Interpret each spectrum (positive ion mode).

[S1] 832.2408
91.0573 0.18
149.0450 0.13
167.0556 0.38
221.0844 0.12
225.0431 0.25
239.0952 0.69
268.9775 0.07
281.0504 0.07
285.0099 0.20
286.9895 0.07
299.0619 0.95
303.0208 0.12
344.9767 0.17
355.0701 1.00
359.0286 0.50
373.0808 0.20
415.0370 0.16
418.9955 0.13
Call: Reads as siloxane background ion. Retention time: 11.0 min.

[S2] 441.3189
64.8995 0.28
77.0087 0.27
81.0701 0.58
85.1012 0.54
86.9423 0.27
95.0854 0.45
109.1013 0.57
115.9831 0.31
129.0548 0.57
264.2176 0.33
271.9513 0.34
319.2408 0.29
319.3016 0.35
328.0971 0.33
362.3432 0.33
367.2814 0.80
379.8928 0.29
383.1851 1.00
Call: Best ion formula, uncertain: C25H45O6+. This scan alone may not settle the call. Retention time: 10.9 min.

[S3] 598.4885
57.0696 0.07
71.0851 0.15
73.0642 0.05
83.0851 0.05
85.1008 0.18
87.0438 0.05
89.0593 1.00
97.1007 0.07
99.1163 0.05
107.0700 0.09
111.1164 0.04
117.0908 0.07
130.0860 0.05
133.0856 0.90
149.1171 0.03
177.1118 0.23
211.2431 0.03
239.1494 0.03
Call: Tentatively CCCCCCCCCCCCCCCOCCOCCOCCOCCOCCOCCOCCOCCO or a related isomer (C31H64O9, [M+NH4]+). Class: Organooxygen compounds. Retention time: 10.9 min.
Assigned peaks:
57.0696 C4H9+
71.0851 C5H11+
73.0642 C4H9O+
83.0851 C6H11+
85.1008 C6H13+
87.0438 C4H7O2+
97.1007 C7H13+
99.1163 C7H15+
107.0700 C4H11O3+
111.1164 C8H15+
117.0908 C6H13O2+
Ranked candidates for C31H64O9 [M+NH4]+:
0.66 CCCCCCCCCCCCCCCOCCOCCOCCOCCOCCOCCOCCOCCO
0.34 not listed

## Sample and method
Acquired on: LTQ Orbitrap Elite
This injection: method: LC-MS/MS positive mode, LTQ Orbitrap Elite; run type: blank
Project: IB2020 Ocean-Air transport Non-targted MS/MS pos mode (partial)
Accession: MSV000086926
